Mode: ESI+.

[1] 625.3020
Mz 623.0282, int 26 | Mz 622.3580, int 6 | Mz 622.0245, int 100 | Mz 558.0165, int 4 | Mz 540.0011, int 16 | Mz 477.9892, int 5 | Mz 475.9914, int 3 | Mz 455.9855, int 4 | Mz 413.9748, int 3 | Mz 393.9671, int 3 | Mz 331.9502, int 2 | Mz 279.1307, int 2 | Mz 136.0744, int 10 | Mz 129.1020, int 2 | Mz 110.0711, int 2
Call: Ion formula probably C29H45N4O11+. This scan alone may not settle the call. Some main peaks are unassigned, so the spectrum may be mixed. RT 3.6 min.

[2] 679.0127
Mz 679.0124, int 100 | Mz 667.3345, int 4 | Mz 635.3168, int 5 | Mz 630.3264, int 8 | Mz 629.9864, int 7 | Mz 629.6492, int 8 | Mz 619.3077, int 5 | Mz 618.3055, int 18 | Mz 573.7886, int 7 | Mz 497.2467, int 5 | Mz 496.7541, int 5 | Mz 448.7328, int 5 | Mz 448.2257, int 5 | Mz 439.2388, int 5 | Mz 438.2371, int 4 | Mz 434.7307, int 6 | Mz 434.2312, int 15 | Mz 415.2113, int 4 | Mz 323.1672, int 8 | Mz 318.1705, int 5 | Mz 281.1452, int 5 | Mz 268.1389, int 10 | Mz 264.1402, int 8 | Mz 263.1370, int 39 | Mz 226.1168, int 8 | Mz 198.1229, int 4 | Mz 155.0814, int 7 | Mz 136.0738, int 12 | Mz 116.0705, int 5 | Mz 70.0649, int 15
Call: Low-mass fragments fit 116.0705 C5H10NO2+, 70.0649 C4H8N+. Often a marker: 70.0649 (proline immonium); isomers are possible. RT 3.9 min.

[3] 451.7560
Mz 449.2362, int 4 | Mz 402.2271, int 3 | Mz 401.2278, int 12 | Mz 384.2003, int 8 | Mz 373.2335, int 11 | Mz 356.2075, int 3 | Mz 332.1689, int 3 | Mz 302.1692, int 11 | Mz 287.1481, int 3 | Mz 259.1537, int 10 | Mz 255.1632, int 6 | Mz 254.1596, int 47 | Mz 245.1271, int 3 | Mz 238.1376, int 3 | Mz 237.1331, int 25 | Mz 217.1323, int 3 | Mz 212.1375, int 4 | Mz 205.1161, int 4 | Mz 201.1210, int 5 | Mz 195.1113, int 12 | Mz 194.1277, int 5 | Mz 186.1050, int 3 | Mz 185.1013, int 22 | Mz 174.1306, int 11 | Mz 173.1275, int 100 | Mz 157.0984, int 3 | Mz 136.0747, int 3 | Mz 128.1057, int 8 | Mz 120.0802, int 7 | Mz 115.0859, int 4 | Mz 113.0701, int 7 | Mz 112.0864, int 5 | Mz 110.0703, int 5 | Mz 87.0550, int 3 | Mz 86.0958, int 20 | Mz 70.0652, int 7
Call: Low-mass fragments fit 86.0958 C5H12N+, 70.0652 C4H8N+. Often a marker: 86.0958 (leucine or isoleucine immonium); isomers are possible. RT 3.7 min.

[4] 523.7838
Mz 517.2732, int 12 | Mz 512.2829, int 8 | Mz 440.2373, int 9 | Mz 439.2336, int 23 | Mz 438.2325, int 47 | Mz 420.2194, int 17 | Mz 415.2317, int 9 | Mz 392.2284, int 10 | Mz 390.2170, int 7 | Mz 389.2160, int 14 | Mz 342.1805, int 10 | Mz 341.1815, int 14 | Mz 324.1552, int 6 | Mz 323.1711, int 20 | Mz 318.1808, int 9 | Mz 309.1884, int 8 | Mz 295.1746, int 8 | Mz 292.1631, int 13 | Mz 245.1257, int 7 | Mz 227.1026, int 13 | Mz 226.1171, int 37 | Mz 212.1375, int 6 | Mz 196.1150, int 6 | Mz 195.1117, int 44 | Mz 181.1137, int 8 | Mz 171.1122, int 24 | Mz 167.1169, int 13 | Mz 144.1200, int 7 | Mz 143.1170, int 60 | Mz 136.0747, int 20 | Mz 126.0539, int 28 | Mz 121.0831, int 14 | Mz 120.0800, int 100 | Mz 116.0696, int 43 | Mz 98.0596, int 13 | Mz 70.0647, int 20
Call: Low-mass fragments fit 116.0696 C5H10NO2+, 70.0647 C4H8N+. Often a marker: 70.0647 (proline immonium); isomers are possible. RT 3.8 min.

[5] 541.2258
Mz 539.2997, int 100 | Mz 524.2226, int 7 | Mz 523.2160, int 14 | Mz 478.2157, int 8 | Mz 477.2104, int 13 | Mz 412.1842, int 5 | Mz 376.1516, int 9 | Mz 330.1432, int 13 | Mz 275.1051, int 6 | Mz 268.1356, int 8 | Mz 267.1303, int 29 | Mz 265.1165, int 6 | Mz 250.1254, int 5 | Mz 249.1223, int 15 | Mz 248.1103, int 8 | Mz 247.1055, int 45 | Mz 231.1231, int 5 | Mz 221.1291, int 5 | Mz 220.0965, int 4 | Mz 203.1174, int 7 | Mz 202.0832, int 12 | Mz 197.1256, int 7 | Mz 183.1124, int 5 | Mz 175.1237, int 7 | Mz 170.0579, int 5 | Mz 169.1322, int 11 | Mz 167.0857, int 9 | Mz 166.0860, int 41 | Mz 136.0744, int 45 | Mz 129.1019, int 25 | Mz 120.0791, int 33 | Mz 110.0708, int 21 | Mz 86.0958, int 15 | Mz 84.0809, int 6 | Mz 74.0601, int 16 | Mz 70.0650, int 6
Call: Precursor loses H2O to 523.2160, CH2O2 + H2O to 477.2104. Low-mass fragments fit 86.0958 C5H12N+, 84.0809 C5H10N+, 74.0601 C3H8NO+, 70.0650 C4H8N+. RT 3.7 min.

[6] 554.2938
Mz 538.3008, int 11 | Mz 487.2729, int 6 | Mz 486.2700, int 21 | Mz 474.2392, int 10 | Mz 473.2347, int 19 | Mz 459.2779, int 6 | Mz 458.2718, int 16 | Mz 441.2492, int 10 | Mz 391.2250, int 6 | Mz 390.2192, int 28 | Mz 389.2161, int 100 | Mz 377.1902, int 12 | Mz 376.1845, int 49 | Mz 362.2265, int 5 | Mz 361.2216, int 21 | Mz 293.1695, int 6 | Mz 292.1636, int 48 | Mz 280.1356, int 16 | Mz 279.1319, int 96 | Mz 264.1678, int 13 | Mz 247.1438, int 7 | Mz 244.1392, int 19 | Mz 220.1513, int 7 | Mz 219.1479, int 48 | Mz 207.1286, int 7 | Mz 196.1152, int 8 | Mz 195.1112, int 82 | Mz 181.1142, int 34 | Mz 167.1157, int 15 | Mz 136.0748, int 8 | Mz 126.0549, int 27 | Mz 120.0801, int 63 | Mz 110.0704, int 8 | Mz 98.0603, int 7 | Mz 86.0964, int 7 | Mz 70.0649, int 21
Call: Low-mass fragments fit 86.0964 C5H12N+, 70.0649 C4H8N+. Often a marker: 70.0649 (proline immonium); isomers are possible. RT 3.7 min.

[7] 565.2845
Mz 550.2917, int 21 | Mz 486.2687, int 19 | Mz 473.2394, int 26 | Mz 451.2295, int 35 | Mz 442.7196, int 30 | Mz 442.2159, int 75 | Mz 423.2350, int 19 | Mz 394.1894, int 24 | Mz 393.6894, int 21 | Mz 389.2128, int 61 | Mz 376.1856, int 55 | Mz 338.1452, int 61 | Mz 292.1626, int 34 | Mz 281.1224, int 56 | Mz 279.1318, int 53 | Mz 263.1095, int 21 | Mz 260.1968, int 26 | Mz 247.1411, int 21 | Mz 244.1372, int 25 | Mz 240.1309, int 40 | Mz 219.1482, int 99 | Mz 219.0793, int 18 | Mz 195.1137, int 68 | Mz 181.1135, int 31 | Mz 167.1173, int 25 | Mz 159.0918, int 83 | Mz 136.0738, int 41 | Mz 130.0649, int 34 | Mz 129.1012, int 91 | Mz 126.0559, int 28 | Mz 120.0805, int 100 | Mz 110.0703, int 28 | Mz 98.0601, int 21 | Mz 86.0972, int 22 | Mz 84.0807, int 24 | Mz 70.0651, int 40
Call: Low-mass fragments fit 86.0972 C5H12N+, 84.0807 C5H10N+, 70.0651 C4H8N+. Often a marker: 86.0972 (leucine or isoleucine immonium), 84.0807 (lysine or pipecolate immonium), 70.0651 (proline immonium); isomers are possible. RT 3.7 min.

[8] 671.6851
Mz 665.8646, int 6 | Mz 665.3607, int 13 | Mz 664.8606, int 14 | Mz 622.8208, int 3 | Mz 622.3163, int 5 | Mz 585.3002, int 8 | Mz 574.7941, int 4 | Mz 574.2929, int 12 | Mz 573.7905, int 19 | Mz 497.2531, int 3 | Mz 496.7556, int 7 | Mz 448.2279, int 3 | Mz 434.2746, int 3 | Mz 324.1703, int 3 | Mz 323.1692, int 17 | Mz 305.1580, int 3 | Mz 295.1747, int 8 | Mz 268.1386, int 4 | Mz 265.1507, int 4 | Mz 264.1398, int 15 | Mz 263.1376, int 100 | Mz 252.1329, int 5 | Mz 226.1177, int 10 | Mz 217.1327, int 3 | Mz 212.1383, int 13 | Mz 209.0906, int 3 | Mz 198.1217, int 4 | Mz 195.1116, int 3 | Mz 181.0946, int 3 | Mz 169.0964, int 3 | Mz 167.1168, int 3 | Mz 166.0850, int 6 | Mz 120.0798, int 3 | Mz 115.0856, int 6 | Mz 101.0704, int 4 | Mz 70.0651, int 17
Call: Low-mass fragments fit 115.0856 C5H11N2O+, 70.0651 C4H8N+. Often a marker: 70.0651 (proline immonium); isomers are possible. RT 3.9 min.

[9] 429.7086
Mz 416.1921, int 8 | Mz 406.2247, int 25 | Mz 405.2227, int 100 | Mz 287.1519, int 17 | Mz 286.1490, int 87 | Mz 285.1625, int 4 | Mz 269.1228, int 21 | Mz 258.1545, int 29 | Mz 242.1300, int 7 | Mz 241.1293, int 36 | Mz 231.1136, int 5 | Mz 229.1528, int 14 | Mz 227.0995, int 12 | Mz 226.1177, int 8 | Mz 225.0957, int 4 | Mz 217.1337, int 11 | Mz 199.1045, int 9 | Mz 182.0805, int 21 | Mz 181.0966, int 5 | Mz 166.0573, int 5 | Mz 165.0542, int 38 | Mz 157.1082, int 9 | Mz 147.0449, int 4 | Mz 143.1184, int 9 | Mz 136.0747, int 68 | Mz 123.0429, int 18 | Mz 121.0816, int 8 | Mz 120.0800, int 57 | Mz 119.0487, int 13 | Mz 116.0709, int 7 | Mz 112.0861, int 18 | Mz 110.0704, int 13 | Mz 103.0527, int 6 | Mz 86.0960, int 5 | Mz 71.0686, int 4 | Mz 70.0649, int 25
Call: Low-mass fragments fit 116.0709 C5H10NO2+, 70.0649 C4H8N+. Often a marker: 70.0649 (proline immonium); isomers are possible. RT 3.7 min.

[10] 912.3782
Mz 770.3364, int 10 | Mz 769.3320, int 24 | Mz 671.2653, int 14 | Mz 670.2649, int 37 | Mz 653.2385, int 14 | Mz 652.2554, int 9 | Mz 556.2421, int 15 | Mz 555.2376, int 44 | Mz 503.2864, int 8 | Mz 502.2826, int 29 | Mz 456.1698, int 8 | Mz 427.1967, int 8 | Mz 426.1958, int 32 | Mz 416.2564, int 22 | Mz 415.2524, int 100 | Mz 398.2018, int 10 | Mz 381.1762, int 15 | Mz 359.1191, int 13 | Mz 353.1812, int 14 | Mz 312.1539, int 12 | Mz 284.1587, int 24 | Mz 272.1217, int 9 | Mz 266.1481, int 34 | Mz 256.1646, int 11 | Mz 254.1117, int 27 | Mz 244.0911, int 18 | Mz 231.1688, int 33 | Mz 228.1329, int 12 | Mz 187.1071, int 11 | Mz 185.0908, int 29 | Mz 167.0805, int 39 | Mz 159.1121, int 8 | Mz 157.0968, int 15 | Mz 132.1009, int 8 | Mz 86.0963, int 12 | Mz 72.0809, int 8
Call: Low-mass fragments fit 86.0963 C5H12N+, 72.0809 C4H10N+. RT 3.7 min.

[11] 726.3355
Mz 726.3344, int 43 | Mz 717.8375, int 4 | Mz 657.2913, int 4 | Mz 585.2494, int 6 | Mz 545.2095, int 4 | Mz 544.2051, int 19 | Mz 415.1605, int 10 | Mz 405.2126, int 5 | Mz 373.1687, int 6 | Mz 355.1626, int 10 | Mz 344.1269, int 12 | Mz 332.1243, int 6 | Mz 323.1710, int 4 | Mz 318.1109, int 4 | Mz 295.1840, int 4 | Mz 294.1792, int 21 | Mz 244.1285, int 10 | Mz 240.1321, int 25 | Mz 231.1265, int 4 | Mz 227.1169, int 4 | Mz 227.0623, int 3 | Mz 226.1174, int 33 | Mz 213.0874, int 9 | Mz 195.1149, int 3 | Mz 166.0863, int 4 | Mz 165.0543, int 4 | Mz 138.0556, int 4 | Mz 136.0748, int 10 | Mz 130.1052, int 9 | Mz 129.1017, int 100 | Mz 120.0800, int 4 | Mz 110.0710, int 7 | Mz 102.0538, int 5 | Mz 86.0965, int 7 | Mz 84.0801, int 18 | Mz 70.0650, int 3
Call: Low-mass fragments fit 102.0538 C4H8NO2+, 86.0965 C5H12N+, 84.0801 C5H10N+. Often a marker: 84.0801 (lysine or pipecolate immonium); isomers are possible. RT 3.7 min.

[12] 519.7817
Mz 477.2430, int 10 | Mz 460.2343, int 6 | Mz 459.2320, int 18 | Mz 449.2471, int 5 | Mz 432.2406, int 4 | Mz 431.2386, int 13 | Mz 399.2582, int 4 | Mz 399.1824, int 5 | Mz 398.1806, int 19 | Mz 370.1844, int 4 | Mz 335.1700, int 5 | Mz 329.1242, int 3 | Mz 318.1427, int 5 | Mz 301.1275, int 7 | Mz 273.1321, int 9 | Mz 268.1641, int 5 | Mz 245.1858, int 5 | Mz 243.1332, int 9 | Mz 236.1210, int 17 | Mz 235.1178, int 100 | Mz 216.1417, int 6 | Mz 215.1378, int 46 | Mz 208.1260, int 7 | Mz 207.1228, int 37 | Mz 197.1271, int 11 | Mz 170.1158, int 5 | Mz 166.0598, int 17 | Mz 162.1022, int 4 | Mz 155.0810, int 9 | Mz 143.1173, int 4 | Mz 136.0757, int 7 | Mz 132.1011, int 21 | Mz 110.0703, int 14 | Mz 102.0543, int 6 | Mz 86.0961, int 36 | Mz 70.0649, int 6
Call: Low-mass fragments fit 102.0543 C4H8NO2+, 86.0961 C5H12N+, 70.0649 C4H8N+. Often a marker: 86.0961 (leucine or isoleucine immonium); isomers are possible. RT 3.9 min.

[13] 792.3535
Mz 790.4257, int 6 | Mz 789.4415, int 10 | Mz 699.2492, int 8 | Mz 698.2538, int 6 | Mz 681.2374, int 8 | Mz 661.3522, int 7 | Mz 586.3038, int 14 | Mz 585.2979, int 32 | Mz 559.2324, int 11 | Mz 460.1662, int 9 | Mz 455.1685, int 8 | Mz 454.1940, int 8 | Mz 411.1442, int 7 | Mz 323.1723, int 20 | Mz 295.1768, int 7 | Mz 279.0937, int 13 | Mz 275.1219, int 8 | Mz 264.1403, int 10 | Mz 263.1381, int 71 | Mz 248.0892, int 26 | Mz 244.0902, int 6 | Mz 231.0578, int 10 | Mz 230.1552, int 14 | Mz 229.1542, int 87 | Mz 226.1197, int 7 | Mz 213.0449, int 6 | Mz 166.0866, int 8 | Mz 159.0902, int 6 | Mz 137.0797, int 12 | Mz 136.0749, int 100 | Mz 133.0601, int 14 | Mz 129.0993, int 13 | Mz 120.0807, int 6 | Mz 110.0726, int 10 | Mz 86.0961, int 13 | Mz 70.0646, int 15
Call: Low-mass fragments fit 86.0961 C5H12N+, 70.0646 C4H8N+. RT 3.9 min.

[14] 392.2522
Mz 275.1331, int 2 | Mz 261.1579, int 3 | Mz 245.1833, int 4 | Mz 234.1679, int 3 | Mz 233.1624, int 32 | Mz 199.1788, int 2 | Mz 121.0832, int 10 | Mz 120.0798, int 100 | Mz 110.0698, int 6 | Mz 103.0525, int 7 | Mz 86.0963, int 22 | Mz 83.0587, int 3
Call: [M+H]+ of C21H33N3O4; a weak lead is Phe-Leu-Ile, CCC(C)C(NC(=O)C(CC(C)C)NC(=O)C(N)Cc1ccccc1)C(=O)O or something close to it. Class: Polypeptides. RT 3.9 min.
Assigned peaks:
  86.0963 = C5H12N+
  103.0525 = C8H7+
  110.0698 = C5H8N3+
  233.1624 = C14H21N2O+

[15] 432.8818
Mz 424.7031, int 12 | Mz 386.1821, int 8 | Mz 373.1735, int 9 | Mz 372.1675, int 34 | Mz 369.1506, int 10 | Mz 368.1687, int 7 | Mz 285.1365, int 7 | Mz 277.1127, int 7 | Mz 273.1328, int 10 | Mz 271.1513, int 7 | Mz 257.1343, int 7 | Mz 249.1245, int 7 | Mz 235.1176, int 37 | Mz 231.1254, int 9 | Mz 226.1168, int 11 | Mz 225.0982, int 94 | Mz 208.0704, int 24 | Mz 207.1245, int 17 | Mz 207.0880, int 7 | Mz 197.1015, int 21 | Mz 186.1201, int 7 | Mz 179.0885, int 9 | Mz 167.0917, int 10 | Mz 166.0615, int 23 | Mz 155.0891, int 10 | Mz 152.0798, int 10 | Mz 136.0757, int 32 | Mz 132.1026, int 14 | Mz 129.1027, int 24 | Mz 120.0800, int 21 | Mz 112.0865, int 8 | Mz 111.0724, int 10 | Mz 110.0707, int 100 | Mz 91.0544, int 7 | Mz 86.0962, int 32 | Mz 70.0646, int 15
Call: Low-mass fragments fit 86.0962 C5H12N+, 70.0646 C4H8N+. Often a marker: 86.0962 (leucine or isoleucine immonium), 70.0646 (proline immonium); isomers are possible. RT 3.8 min.

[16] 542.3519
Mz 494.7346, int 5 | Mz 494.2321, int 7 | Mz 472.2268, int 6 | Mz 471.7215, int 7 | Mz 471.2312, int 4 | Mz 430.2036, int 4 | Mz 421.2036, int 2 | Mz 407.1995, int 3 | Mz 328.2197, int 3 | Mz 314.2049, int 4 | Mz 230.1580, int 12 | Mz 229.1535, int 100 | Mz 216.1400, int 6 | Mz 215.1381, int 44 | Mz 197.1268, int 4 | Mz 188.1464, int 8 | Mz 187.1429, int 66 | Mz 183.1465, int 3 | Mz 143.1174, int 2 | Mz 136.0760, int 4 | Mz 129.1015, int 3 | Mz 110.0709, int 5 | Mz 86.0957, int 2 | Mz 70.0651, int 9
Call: Ion C26H48N5O7+, likely [M+H]+ of C26H47N5O7; structure open. RT 3.8 min.
Assigned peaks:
  70.0651 = C4H8N+
  110.0709 = C5H8N3+
  187.1429 = C9H19N2O2+
  215.1381 = C10H19N2O3+
  229.1535 = C11H21N2O3+

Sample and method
Sample origin: Homo sapiens
Acquired on: maXis
Material: saliva
Time: time point 5
Extract: methanol
Title: SEED - Saliva Metabolomics
Tags: SEED, Saliva
